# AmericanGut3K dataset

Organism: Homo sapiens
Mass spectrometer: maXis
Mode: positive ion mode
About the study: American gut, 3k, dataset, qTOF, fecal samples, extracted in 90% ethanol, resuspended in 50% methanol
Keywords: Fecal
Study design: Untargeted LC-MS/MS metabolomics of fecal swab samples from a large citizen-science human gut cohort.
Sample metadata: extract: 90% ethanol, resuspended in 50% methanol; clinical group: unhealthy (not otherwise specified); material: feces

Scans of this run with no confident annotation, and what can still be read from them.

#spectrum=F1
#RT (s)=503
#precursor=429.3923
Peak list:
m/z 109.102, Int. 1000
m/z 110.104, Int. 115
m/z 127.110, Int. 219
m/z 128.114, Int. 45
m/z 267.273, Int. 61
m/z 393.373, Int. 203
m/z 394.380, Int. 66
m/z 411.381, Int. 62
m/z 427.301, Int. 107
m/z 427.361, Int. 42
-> Best ion formula, uncertain: C26H53O4+. A better scan would help confirm this. Estimated probability 0.90.
Peak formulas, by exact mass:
- 109.102 = C8H13+
- 393.373 = C26H49O2+

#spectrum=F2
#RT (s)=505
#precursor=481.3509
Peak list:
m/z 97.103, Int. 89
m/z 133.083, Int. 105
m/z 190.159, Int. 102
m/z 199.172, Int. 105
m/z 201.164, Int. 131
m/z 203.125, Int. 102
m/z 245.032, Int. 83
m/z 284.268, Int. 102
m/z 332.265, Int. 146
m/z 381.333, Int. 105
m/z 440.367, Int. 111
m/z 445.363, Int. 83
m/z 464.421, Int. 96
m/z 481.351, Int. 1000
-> Best ion formula, uncertain: C26H50NaO6+. Another ion of the same compound would help confirm this.

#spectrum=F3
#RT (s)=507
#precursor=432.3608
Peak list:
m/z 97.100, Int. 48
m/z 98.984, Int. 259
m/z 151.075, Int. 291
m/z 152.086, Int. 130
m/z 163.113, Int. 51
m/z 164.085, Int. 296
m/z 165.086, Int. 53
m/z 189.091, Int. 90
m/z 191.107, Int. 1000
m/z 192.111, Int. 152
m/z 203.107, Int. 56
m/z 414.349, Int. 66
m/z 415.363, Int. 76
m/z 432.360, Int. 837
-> Formula candidates: C24H51NO3P+, score 0.39.
